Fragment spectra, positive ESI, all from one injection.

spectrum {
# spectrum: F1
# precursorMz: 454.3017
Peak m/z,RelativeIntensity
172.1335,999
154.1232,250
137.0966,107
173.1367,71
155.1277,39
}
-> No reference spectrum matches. Tentative formulas, best first: C21H44NO9+ 0.53. Assuming C21H44NO9+: fragment formulas: 172.1335 C9H18NO2+, 154.1232 C9H16NO+, 137.0966 C9H13O+. Retention time: 0.7 min.

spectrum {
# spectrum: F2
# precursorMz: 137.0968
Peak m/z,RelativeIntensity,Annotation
137.0957,999,C9H13O+ (precursor)
91.0550,311,C7H7+ (C2H6O lost)
93.0706,178,C7H9+ (C2H4O lost)
79.0561,92,
95.0155,89,
119.0883,78,
83.0466,55,
}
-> Ion formula C9H13O+; adduct and structure open. A better scan would help confirm this. Estimated probability 0.97. Retention time: 0.5 min.

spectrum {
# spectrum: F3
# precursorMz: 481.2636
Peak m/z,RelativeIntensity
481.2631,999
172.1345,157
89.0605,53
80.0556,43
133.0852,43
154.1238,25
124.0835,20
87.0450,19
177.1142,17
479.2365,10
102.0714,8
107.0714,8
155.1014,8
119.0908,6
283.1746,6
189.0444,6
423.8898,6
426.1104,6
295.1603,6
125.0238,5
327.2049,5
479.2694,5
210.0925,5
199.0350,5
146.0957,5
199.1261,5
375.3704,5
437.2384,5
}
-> Ion formula C20H42NaO11+; adduct and structure open. This ion alone may not settle the call. Retention time: 0.8 min.

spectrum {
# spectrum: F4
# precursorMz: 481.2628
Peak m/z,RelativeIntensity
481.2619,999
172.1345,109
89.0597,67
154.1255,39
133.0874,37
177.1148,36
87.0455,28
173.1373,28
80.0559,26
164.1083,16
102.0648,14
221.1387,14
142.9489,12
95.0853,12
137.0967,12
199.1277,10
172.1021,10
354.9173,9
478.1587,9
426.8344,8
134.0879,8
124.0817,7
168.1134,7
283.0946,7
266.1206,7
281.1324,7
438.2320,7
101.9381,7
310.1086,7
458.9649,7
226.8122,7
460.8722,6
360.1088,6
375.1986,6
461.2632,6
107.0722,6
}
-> Tentative composition C20H42NaO11+. This ion alone may not settle the call. Retention time: 0.8 min.

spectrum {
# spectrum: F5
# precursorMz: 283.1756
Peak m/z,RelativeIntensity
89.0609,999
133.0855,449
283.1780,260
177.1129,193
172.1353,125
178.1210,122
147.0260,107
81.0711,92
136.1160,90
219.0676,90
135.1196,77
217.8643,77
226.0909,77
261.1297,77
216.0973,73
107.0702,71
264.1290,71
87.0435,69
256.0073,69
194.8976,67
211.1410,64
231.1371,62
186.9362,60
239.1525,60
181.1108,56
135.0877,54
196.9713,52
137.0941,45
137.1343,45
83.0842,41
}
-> Tentative composition C12H27O7+. Retention time: 0.7 min.

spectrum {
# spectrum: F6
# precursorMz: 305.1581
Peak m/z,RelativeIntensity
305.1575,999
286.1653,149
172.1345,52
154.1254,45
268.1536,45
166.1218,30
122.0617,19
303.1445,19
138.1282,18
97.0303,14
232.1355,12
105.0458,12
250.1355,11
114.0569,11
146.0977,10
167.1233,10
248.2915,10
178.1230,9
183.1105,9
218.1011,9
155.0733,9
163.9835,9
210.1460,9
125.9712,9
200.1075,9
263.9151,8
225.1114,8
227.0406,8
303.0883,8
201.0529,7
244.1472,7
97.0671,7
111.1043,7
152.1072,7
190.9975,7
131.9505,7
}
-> Tentative composition C12H26NaO7+. This ion alone may not settle the call. Retention time: 0.7 min.

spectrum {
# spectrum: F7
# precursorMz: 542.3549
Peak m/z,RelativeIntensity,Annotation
172.1337,999,C9H18NO2+
154.1229,275,C9H16NO+
137.0964,107,C9H13O+
89.0602,99,
173.1355,86,
133.0868,74,
124.0821,35,
}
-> Tentative composition C26H48N5O7+. The call may need more than this one scan. Estimated probability 0.63. Retention time: 0.7 min.

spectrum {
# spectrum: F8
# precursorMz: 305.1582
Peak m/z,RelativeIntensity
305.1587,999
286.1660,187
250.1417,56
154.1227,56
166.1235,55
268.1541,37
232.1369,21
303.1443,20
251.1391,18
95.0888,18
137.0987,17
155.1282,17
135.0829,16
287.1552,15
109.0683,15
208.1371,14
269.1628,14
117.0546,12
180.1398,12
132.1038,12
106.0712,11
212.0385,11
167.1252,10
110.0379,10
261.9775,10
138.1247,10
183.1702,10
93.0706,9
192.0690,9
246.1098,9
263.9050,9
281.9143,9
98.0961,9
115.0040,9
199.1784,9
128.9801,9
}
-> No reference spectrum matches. No confident formula. Low-mass fragments fit 154.1227 C9H16NO+, 117.0546 C5H9O3+, 93.0706 C7H9+. Retention time: 0.7 min.

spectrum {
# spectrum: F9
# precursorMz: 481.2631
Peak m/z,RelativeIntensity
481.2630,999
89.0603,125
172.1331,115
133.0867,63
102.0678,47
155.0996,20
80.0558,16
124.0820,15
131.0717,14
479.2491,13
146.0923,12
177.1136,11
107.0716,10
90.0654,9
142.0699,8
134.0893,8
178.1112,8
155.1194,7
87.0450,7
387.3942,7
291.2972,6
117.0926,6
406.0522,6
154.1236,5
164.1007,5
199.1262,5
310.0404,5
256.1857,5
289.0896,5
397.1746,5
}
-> Ion formula C20H42NaO11+; adduct and structure open. This ion alone may not settle the call. Retention time: 0.8 min.

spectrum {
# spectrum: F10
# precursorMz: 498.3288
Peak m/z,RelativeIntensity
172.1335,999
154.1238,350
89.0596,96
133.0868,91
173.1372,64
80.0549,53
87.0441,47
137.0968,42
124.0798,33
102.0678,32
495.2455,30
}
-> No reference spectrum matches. No confident formula. Low-mass fragments fit 172.1335 C9H18NO2+, 89.0596 C4H9O2+. Retention time: 0.8 min.

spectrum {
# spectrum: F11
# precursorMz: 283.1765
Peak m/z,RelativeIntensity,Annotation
89.0598,999,C4H9O2+ (C8H18O5 lost)
133.0857,600,C6H13O3+ (C6H14O4 lost)
177.1120,262,C8H17O4+ (C4H10O3 lost)
283.1756,126,C12H27O7+ (precursor)
193.0196,124,
157.1008,103,
136.1100,101,
87.0491,97,
152.0590,92,
172.1318,90,
256.9258,88,
222.0189,82,
221.0533,80,
248.1317,78,
246.2272,76,
165.1310,73,
83.0875,69,
109.1003,69,C8H13+ (C4H14O7 lost)
154.1216,69,
121.0905,67,
90.0636,61,
134.0957,61,
158.9736,59,
217.9183,59,
250.9676,59,
107.0692,55,C4H11O3+ (C8H16O4 lost)
223.1634,55,
236.0919,55,
115.1134,52,
117.0867,52,
223.1436,38,
}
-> [M+H]+ of C12H26O7; best candidate, uncertain: Hexaethylene glycol, OCCOCCOCCOCCOCCOCCO. A better scan would help confirm this. Estimated probability 0.54. Retention time: 0.7 min.
Ranked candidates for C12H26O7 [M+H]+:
Hexaethylene glycol, OCCOCCOCCOCCOCCOCCO, p=0.54
none of these, p=0.46

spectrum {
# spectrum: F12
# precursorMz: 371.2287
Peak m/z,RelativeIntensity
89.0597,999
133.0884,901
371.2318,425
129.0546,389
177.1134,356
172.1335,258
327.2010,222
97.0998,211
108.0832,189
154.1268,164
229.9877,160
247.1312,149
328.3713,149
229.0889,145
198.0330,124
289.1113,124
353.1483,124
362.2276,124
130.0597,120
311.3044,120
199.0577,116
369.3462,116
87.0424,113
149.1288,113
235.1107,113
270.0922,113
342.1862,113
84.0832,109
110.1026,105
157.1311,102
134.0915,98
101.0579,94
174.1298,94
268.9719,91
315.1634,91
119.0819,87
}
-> Tentative composition C16H35O9+. A better scan would help confirm this. Much of the strong signal is not assigned to this ion. Retention time: 0.8 min.

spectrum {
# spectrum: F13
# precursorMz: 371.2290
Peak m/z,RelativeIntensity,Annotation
89.0599,999,C4H9O2+
133.0854,480,C6H13O3+
172.1346,197,
371.2309,170,C16H35O9+ (precursor)
134.0851,84,
354.9464,79,
95.0826,77,
228.1282,77,
101.0583,74,
147.0453,72,
84.0468,71,
250.0572,71,
237.1242,69,
107.9539,67,
130.9875,67,
353.1352,67,
224.0968,64,
137.0926,61,
249.1735,61,
151.0961,57,C6H15O4+
155.1255,57,
330.0982,56,
341.2456,56,
150.0946,54,
155.1071,54,C9H15O2+
178.1179,54,
221.1377,54,C10H21O5+ (C6H14O4 lost)
356.2091,54,
175.0957,52,C8H15O4+ (C8H20O5 lost)
187.1228,52,
239.1517,52,
90.0636,51,
147.0646,49,C6H11O4+
272.1775,49,
200.1285,44,
293.0679,44,
}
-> Tentative composition C16H35O9+. A better scan would help confirm this. Estimated probability 0.87. Retention time: 0.8 min.

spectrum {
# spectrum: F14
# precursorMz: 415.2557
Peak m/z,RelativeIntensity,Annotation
133.0861,999,C6H13O3+
89.0594,705,C4H9O2+
177.1133,303,
172.1324,247,
415.2600,180,
221.1472,136,
175.0983,114,
80.0569,104,
154.1258,101,
87.0481,87,
107.0710,77,C4H11O3+
111.0760,75,
134.0924,75,
371.2227,75,
243.1097,72,
173.1364,60,
369.0525,57,
373.1542,57,
144.0788,54,
292.0723,54,
236.1010,53,
235.0790,51,
399.2210,51,C17H35O10+ (CH4 lost)
249.0260,50,
155.1049,48,
327.1938,48,
265.1663,47,
310.1919,45,
377.1331,45,
172.0590,44,
181.0941,44,
232.9800,43,
310.1586,43,
408.1004,41,
90.0648,40,
353.2104,40,
}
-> [M+H]+ of C18H38O10; best candidate, uncertain: Nonaethylene glycol, OCCOCCOCCOCCOCCOCCOCCOCCOCCO. Likely class: Organooxygen compounds. Estimated probability 0.60. Retention time: 0.8 min.
Ranked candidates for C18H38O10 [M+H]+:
Nonaethylene glycol, OCCOCCOCCOCCOCCOCCOCCOCCOCCO, p=0.60
none of these, p=0.40

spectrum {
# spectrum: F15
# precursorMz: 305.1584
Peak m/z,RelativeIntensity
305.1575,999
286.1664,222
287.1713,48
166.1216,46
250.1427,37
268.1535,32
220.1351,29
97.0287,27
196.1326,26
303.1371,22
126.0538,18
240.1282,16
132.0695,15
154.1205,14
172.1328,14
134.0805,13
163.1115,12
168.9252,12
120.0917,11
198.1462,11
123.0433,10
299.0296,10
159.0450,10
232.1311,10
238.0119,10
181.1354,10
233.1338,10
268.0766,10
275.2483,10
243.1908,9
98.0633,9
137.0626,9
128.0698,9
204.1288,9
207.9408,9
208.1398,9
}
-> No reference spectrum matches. No confident formula. Low-mass fragments fit 134.0805 C5H12NO3+, 97.0287 C5H5O2+. Retention time: 0.6 min.

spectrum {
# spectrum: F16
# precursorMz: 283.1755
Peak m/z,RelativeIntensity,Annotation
133.0864,999,C6H13O3+ (C6H14O4 lost)
89.0602,816,C4H9O2+ (C8H18O5 lost)
177.1113,374,C8H17O4+ (C4H10O3 lost)
95.0862,237,C7H11+ (C5H16O7 lost)
247.2451,157,
108.0778,111,
267.1151,95,
90.0647,93,
148.0854,93,
268.1296,93,
153.0237,90,
121.1007,85,C9H13+ (C3H14O7 lost)
223.2014,85,
83.0866,83,
236.9843,83,
206.1206,80,
111.0793,77,C7H11O+ (C5H16O6 lost)
135.1135,75,
195.1227,75,C8H19O5+ (C4H8O2 lost)
246.1221,70,
137.0944,67,
259.0795,65,
157.1011,62,
261.9910,62,
154.1245,59,
172.1328,59,
130.8898,54,
242.9419,49,
}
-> [M+H]+ of C12H26O7; best candidate, uncertain: Hexaethylene glycol, OCCOCCOCCOCCOCCOCCO. Likely class: Organooxygen compounds. Estimated probability 0.58. Retention time: 0.7 min.
Ranked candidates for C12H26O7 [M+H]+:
Hexaethylene glycol, OCCOCCOCCOCCOCCOCCO, p=0.58
none of these, p=0.42

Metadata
Organism: Homo sapiens
Instrument: maXis
Method: maXis QTOF LC-MS
Data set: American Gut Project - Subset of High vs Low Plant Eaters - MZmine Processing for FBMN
